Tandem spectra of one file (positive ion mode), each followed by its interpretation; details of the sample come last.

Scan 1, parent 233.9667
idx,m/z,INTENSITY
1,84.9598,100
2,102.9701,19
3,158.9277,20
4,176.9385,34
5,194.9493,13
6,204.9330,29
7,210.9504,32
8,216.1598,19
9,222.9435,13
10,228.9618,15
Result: Reads as inorganic or metal-containing ion. (p = 0.80). Eluted at 236 s.

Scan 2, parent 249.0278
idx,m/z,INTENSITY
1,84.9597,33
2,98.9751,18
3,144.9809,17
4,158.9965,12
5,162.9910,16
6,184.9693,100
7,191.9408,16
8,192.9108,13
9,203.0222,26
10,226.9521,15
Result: Reads as inorganic or metal-containing ion. (p = 0.80). Eluted at 246 s.

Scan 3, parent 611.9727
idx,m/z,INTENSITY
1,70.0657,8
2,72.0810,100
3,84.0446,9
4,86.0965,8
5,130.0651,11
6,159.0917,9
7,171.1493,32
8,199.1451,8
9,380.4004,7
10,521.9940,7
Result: By mass alone: 171.1493 C9H19N2O+, 159.0917 C10H11N2+, 130.0651 C9H8N+, 86.0965 C5H12N+, 84.0446 C4H6NO+, 72.0810 C4H10N+, 70.0657 C4H8N+. No formula scored well. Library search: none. Eluted at 249 s.

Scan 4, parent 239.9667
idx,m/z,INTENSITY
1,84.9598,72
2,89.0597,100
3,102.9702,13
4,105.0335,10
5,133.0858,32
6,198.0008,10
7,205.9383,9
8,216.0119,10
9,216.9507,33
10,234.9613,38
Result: Reads as calcium adduct ion (CaC3H6NO9+). (p = 0.56). Eluted at 254 s.

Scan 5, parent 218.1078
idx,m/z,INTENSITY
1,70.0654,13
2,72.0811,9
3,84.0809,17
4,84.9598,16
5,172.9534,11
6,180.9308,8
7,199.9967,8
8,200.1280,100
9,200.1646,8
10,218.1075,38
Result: No formula scored well. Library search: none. Eluted at 258 s.

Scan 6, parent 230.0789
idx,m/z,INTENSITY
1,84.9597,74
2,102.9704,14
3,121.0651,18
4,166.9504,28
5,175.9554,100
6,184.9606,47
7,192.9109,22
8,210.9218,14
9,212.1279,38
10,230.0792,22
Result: By mass alone: 121.0651 C8H9O+. No formula scored well. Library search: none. Eluted at 271 s.

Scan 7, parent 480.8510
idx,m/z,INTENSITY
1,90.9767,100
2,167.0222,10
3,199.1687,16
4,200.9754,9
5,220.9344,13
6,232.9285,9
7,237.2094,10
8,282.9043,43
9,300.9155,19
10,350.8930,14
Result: Reads as inorganic or metal-containing ion. (p = 0.80). Eluted at 274 s.

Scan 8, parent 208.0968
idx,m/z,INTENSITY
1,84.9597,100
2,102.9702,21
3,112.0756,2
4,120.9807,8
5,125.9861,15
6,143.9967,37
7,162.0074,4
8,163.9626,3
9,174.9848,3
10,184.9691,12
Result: Reads as calcium adduct ion (CaC5H18N3O3+). (p = 0.67). Eluted at 322 s.

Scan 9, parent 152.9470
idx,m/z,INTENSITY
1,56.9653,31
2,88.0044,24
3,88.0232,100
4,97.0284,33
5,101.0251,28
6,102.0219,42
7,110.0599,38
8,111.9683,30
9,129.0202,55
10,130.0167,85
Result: No formula scored well. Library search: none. Eluted at 335 s.

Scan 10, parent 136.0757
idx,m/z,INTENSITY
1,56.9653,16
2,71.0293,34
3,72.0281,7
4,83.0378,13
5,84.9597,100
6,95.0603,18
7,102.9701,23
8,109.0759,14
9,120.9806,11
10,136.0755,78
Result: Tentative composition C8H10NO+. Eluted at 352 s.

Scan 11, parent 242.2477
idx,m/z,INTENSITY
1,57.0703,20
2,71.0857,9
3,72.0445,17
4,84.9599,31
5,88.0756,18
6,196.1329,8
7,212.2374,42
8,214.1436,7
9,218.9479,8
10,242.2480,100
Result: Likely formula C15H31NO ([M+H]+, ion C15H32NO+). (p = 0.87). Eluted at 352 s.
Peaks:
  57.0703 = C4H9+
  71.0857 = C5H11+
  72.0445 = C3H6NO+
  88.0756 = C4H10NO+
  212.2374 = C14H30N+
  242.2480 = C15H32NO+ (precursor)

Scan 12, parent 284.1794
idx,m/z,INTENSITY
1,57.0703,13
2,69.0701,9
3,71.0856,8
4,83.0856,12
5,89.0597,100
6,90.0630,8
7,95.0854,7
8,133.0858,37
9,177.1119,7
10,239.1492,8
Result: Tentative composition C12H27O7+. What was isolated is the M+1 isotope of that ion. (p = 0.57). Eluted at 360 s.

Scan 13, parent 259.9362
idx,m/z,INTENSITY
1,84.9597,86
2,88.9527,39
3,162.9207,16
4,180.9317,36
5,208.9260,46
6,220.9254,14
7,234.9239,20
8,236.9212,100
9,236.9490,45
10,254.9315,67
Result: Reads as inorganic or metal-containing ion. (p = 0.80). Eluted at 361 s.

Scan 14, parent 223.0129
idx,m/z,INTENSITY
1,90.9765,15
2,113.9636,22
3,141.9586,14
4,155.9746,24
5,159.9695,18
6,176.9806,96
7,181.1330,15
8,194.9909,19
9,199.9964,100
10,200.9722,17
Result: Reads as inorganic or metal-containing ion. (p = 0.80). Eluted at 363 s.

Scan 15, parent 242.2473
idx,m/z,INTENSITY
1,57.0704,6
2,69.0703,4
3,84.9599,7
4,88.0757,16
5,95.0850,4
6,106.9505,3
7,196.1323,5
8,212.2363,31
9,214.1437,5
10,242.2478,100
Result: Likely formula C15H31NO ([M+H]+, ion C15H32NO+). (p = 0.86). Eluted at 383 s.
Peaks:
  57.0704 = C4H9+
  69.0703 = C5H9+
  88.0757 = C4H10NO+
  95.0850 = C7H11+
  212.2363 = C14H30N+
  242.2478 = C15H32NO+ (precursor)

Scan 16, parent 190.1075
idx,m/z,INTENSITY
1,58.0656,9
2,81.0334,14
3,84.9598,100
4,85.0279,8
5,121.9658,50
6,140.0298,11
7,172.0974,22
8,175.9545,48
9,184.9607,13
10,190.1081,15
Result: Tentative composition C8H16NO4+. Much of the strong signal is not assigned to this ion. Eluted at 389 s.

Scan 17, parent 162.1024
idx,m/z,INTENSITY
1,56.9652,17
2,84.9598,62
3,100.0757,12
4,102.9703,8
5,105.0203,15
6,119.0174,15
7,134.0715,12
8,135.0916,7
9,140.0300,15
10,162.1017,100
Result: Tentative composition C9H12N3+. The call may need more than this one scan. Eluted at 390 s.

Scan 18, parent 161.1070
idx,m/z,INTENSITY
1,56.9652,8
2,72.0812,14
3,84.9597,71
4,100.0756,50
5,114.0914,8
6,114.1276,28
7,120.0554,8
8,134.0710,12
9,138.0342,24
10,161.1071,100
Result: Tentative composition C10H13N2+. The call may need more than this one scan. Eluted at 391 s.

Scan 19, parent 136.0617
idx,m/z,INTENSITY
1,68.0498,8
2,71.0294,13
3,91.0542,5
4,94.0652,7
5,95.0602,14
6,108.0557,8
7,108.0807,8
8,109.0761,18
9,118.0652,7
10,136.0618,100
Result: Tentative composition C5H6N5+. The call may need more than this one scan. Eluted at 410 s.

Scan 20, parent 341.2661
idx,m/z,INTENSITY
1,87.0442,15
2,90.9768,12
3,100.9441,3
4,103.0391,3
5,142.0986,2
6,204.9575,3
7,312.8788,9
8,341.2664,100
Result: Tentative composition C18H38NaO4+. This ion alone may not settle the call. Eluted at 417 s.

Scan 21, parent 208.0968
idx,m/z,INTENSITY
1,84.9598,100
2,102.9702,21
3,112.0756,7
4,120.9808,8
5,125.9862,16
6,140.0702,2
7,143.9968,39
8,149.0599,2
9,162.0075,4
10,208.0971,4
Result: Reads as calcium adduct ion (CaC5H18N3O3+). (p = 0.67). Eluted at 439 s.

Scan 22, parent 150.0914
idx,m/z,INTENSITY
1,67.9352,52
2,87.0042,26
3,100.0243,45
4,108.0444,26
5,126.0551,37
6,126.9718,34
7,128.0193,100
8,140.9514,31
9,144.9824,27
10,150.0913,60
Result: Tentative composition C9H12NO+. Much of the strong signal is not assigned to this ion. Eluted at 467 s.

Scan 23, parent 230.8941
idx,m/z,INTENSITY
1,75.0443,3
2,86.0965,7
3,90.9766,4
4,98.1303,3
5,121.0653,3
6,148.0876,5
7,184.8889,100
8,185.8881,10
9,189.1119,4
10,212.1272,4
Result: Precursor loses CH2O2 to 184.8889. No formula scored well. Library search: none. Eluted at 493 s.

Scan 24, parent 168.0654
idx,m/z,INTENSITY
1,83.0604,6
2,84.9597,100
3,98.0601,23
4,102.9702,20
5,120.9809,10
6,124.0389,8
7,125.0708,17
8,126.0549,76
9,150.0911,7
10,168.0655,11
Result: Composition C8H10NO3+; not identified further. Eluted at 495 s.

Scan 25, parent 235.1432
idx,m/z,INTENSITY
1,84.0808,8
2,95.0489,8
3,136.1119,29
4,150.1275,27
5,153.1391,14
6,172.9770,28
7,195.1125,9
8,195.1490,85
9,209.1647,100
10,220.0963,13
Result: By mass alone: 153.1391 C9H17N2+, 150.1275 C10H16N+, 136.1119 C9H14N+, 84.0808 C5H10N+. No formula scored well. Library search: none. Eluted at 497 s.

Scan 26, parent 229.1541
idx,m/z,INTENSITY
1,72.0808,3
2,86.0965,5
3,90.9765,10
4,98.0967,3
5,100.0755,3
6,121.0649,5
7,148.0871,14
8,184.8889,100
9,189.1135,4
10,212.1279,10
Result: Tentative composition C11H21N2O3+. This ion alone may not settle the call. Much of the strong signal is not assigned to this ion. Eluted at 503 s.

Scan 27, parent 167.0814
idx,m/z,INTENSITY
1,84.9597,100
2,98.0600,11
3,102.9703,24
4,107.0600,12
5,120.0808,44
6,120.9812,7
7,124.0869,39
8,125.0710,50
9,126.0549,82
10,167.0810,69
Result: Tentative composition C8H11N2O2+. Eluted at 545 s.

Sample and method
MS platform: Q Exactive
Study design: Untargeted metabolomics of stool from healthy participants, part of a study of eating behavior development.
Sample: run type: blank; method: C18 RP-UHPLC, Q Exactive, positive mode
Study: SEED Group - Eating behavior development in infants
